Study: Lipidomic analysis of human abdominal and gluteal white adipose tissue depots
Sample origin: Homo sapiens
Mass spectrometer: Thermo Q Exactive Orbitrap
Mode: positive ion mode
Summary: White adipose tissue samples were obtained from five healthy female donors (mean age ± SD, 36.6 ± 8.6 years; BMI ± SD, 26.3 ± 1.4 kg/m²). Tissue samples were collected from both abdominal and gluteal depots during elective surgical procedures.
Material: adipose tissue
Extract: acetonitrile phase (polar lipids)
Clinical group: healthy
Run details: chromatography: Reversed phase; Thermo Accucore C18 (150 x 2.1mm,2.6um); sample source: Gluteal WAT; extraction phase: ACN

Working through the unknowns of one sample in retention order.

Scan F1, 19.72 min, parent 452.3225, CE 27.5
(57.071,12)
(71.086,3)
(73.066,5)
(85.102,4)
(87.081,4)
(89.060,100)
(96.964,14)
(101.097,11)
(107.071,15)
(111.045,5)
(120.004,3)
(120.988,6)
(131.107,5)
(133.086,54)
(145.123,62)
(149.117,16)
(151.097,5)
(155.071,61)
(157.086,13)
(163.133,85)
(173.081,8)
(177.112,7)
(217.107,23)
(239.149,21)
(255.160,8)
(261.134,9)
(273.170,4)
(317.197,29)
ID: [M+NH4]+ of C22H42O8, probably Bis[2-(2-butoxyethoxy)ethyl] hexandioate, CCCCOCCOCCOC(=O)CCCCC(=O)OCCOCCOCCCC.
Ranked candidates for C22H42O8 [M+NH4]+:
Bis[2-(2-butoxyethoxy)ethyl] hexandioate, CCCCOCCOCCOC(=O)CCCCC(=O)OCCOCCOCCCC 72%
something else 28%
Assigned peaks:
57.071: C4H9+
73.066: C4H9O+
85.102: C6H13+
89.060: C4H9O2+
101.097: C6H13O+
107.071: C4H11O3+
111.045: C6H7O2+
131.107: C7H15O2+
133.086: C6H13O3+
145.123: C8H17O2+
149.117: C7H17O3+
151.097: C6H15O4+
155.071: C8H11O3+
157.086: C8H13O3+
163.133: C8H19O3+
173.081: C8H13O4+
177.112: C8H17O4+
217.107: C10H17O5+
239.149: C10H23O6+

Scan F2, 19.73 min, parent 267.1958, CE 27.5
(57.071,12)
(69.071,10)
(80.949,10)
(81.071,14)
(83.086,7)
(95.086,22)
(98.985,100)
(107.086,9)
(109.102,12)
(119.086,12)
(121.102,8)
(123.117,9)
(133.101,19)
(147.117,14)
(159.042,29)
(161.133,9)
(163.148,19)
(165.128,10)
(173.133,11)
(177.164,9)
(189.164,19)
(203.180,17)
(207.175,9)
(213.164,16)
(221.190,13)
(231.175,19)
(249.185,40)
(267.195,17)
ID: The ion is C16H27O3+.
Assigned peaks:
57.071: C4H9+
69.071: C5H9+
81.071: C6H9+
83.086: C6H11+
95.086: C7H11+
107.086: C8H11+
109.102: C8H13+
119.086: C9H11+
121.102: C9H13+
123.117: C9H15+
133.101: C10H13+
147.117: C11H15+
161.133: C12H17+
163.148: C12H19+
165.128: C11H17O+
173.133: C13H17+ loss of C3H10O3
177.164: C13H21+ loss of C3H6O3
189.164: C14H21+ loss of C2H6O3
203.180: C15H23+ loss of CH2O2 + H2O
207.175: C14H23O+ loss of C2H4O2
213.164: C16H21+ loss of 3 H2O
221.190: C15H25O+ loss of CH2O2
231.175: C16H23O+ loss of 2 H2O
249.185: C16H25O2+ loss of H2O
267.195: C16H27O3+ precursor

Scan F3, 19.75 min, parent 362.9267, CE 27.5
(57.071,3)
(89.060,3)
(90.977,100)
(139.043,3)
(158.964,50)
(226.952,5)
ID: Probably not a sample metabolite as such: salt cluster ion, C5H5O10Na6+.

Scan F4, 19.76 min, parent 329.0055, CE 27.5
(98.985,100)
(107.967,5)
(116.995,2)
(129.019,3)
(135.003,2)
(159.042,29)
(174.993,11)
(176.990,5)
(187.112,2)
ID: Best ion formula, uncertain: C9H19Cl3O4P+. What was isolated is the M+2 isotope of that ion.

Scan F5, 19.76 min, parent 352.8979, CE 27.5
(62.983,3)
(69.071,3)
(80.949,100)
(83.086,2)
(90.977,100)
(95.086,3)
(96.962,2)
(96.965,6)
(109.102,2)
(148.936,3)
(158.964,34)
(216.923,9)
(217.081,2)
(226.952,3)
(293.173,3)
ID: Likely inorganic or metal-containing ion.

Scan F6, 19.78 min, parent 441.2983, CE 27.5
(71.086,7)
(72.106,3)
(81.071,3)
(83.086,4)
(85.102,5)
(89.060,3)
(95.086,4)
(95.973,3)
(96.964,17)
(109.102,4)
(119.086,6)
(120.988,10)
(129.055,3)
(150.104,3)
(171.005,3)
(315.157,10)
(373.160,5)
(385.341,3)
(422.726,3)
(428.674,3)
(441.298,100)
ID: Best ion formula, uncertain: C26H42NaO4+.
Assigned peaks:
71.086: C5H11+
81.071: C6H9+
83.086: C6H11+
85.102: C6H13+
95.086: C7H11+
109.102: C8H13+
119.086: C9H11+
129.055: C6H9O3+
150.104: C10H14O+•
315.157: C17H24NaO4+
441.298: C26H42NaO4+ precursor

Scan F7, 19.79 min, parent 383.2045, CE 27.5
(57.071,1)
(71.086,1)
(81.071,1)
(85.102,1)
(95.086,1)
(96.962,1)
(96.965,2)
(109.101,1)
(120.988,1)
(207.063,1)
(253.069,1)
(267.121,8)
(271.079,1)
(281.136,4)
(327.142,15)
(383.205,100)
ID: [M+Na]+ of C18H32O7, probably Tributyl citrate, CCCCOC(=O)CC(O)(CC(=O)OCCCC)C(=O)OCCCC. Likely class: Carboxylic acids and derivatives.
Ranked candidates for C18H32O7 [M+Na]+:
Tributyl citrate, CCCCOC(=O)CC(O)(CC(=O)OCCCC)C(=O)OCCCC 88%
tris(2-methylpropyl) 2-hydroxypropane-1,2,3-tricarboxylate, CC(C)COC(=O)CC(O)(CC(=O)OCC(C)C)C(=O)OCC(C)C 6%
something else 6%
Assigned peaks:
57.071: C4H9+
71.086: C5H11+
81.071: C6H9+
95.086: C7H11+
207.063: C9H12NaO4+
253.069: C10H14NaO6+
267.121: C12H20NaO5+
271.079: C10H16NaO7+
281.136: C13H22NaO5+
327.142: C14H24NaO7+ loss of C4H8
383.205: C18H32NaO7+ precursor

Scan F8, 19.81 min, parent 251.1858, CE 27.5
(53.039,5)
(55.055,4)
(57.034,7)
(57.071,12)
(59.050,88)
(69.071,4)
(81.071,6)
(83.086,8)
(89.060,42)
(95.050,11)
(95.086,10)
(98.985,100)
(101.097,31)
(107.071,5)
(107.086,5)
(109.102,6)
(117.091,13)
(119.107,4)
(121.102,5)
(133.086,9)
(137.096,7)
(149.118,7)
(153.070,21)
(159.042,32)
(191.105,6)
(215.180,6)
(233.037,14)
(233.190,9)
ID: Likely formula C12H26O5 ([M+H]+, ion C12H27O5+). Likely class: Organooxygen compounds. The spectrum may be mixed.
Ranked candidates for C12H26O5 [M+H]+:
Tetrapropylene glycol, CC(O)COC(C)COC(C)COC(C)CO 31%
1-[2-[2-(2-hydroxypropoxy)propoxy]propoxy]propan-2-ol, CC(O)COCC(C)OCC(C)OCC(C)O 6%
3-[3-[3-(3-hydroxypropoxy)propoxy]propoxy]propan-1-ol, OCCCOCCCOCCCOCCCO 5%
CC(O)COC(C)COCC(C)OCC(C)O 3%
something else 55%
Assigned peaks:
53.039: C4H5+
55.055: C4H7+
57.034: C3H5O+
57.071: C4H9+
59.050: C3H7O+
69.071: C5H9+
81.071: C6H9+
83.086: C6H11+
89.060: C4H9O2+
95.050: C6H7O+
95.086: C7H11+
101.097: C6H13O+
107.071: C4H11O3+
107.086: C8H11+
109.102: C8H13+
117.091: C6H13O2+
119.107: C6H15O2+
121.102: C9H13+
133.086: C6H13O3+
137.096: C9H13O+
149.118: C7H17O3+

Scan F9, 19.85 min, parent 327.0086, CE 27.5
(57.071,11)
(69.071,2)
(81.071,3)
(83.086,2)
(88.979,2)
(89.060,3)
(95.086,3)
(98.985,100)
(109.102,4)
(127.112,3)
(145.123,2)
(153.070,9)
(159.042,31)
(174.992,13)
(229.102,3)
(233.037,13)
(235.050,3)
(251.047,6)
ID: Best ion formula, uncertain: C9H19Cl3O4P+. The spectrum may be mixed.

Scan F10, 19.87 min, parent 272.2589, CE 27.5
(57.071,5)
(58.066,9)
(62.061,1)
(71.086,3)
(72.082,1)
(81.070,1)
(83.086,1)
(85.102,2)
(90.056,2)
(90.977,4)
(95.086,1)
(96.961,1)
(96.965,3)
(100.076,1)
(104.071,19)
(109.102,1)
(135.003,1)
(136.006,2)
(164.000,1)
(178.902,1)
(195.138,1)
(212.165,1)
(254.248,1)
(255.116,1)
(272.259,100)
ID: [M+H]+ of C16H33NO2; probably 2-(Dodecyldimethylammonio)acetate, CCCCCCCCCCCC[N+](C)(C)CC(=O)[O-] or a near isomer.
Ranked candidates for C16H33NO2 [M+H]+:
2-(Dodecyldimethylammonio)acetate, CCCCCCCCCCCC[N+](C)(C)CC(=O)[O-] 71%
something else 29%
Assigned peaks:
57.071: C4H9+
58.066: C3H8N+
71.086: C5H11+
81.070: C6H9+
83.086: C6H11+
85.102: C6H13+
90.056: C3H8NO2+
95.086: C7H11+
104.071: C4H10NO2+
109.102: C8H13+
254.248: C16H32NO+ loss of H2O
272.259: C16H34NO2+ precursor

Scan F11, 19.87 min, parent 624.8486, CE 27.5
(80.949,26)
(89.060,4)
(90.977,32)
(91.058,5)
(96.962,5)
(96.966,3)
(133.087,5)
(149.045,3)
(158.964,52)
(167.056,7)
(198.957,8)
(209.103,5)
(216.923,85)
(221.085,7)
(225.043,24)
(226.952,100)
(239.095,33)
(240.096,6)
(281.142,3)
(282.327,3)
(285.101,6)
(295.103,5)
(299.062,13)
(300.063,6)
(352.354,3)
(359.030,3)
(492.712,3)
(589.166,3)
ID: Likely inorganic or metal-containing ion.

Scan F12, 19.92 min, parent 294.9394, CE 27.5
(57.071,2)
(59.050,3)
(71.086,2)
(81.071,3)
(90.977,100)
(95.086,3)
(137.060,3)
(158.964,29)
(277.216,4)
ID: Probably not a sample metabolite as such: salt cluster ion, C4O4F6Na3+.

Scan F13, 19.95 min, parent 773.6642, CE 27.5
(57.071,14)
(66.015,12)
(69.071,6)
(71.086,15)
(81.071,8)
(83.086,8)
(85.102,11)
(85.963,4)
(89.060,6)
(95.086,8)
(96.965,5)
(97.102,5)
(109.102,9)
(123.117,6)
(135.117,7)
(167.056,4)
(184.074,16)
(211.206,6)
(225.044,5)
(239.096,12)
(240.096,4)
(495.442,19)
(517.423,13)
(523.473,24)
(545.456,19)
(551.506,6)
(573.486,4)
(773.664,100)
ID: Small ions: 135.117 C10H15+, 123.117 C9H15+, 109.102 C8H13+, 97.102 C7H13+, 95.086 C7H11+, 89.060 C4H9O2+, 85.102 C6H13+, 83.086 C6H11+, 81.071 C6H9+, 71.086 C5H11+, 69.071 C5H9+. Possible markers: 89.060 (polyethylene glycol unit).

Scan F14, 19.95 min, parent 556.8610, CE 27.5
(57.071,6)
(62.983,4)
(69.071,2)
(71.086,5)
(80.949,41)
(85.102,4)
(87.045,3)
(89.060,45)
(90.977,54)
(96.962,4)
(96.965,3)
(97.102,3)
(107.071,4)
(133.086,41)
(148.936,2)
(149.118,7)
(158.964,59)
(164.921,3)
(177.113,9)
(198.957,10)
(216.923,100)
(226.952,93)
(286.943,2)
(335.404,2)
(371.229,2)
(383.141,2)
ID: Likely inorganic or metal-containing ion.

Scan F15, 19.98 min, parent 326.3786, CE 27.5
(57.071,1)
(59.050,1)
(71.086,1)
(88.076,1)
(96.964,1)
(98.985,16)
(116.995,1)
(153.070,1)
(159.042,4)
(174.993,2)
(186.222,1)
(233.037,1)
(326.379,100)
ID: Best ion formula, uncertain: C22H48N+.

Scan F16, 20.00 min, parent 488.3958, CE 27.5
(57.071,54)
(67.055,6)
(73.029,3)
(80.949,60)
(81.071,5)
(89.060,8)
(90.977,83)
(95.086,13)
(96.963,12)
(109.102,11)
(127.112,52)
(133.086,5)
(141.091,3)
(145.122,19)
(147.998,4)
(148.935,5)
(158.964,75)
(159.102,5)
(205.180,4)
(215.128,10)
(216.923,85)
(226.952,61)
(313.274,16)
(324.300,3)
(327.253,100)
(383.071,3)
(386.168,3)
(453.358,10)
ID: Best ion formula, uncertain: C27H54NO6+. The spectrum may be mixed.

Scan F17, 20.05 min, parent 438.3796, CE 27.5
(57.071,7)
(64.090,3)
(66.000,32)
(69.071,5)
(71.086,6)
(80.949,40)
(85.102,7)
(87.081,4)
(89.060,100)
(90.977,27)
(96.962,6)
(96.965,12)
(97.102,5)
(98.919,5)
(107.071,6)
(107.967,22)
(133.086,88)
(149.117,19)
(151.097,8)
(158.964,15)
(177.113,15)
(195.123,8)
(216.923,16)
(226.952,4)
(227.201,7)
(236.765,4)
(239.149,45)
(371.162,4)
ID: Likely formula C23H48O6 ([M+NH4]+, ion C23H52NO6+).
Ranked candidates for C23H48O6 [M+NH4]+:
2-[2-[2-[2-(2-tridecoxyethoxy)ethoxy]ethoxy]ethoxy]ethanol, CCCCCCCCCCCCCOCCOCCOCCOCCOCCO 30%
CCCCCCCCCCCC(C)OCCOCCOCCOCCOCCO (in silico) 7%
something else 63%
Assigned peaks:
57.071: C4H9+
69.071: C5H9+
71.086: C5H11+
85.102: C6H13+
87.081: C5H11O+
97.102: C7H13+
107.071: C4H11O3+
149.117: C7H17O3+
151.097: C6H15O4+
195.123: C8H19O5+
227.201: C14H27O2+
239.149: C10H23O6+

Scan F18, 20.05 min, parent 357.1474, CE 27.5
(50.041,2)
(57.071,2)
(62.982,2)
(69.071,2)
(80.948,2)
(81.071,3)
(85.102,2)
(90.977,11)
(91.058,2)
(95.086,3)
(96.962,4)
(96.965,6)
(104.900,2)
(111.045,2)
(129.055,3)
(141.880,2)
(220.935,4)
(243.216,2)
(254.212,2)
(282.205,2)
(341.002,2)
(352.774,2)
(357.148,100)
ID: Small ions: 129.055 C6H9O3+, 111.045 C6H7O2+, 95.086 C7H11+, 85.102 C6H13+, 81.071 C6H9+, 69.071 C5H9+.

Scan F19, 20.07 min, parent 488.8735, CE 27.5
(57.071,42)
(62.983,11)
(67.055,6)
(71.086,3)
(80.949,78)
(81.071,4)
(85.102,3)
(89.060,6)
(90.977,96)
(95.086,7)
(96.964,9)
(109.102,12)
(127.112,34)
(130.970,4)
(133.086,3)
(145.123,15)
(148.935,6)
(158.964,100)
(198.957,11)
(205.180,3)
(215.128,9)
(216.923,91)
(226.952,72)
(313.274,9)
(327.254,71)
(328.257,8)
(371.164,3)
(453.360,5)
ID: Likely inorganic or metal-containing ion.
